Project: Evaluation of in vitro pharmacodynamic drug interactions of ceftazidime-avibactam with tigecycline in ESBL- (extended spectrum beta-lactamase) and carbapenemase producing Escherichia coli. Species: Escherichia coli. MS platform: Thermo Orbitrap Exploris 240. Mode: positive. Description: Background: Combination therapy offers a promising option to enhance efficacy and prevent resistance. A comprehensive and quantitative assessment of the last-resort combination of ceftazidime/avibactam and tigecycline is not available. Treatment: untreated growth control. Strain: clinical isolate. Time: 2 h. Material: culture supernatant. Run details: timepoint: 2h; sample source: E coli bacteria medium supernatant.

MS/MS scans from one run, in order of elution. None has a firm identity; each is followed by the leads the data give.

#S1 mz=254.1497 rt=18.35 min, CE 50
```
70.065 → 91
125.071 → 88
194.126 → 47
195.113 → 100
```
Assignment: Ion formula probably C12H20N3O3+. A better scan would help confirm this. The spectrum may be mixed.
Fragment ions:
- 70.065 C4H8N+
- 125.071 C6H9N2O+
- 195.113 C10H15N2O2+

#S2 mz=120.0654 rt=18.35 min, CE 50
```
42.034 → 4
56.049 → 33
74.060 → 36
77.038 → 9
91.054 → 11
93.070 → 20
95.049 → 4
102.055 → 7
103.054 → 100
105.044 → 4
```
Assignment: The ion is C4H10NO3+.

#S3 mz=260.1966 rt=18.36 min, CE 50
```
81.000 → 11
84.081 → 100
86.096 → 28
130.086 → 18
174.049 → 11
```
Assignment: C12H26N3O3+; most likely C12H25N3O3 as [M+H]+. No structure assigned. Likely class: Carboxylic acids and derivatives.
Fragment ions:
- 84.081 C5H10N+
- 86.096 C5H12N+
- 130.086 C6H12NO2+
Structure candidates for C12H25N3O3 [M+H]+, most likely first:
- leucyllysine, CC(C)CC(N)C(=O)NC(CCCCN)C(=O)O 0.06
- 2-amino-6-[(2-amino-4-methylpentanoyl)amino]hexanoic acid, CC(C)CC(N)C(=O)NCCCCC(N)C(=O)O 0.05
- not listed 0.89
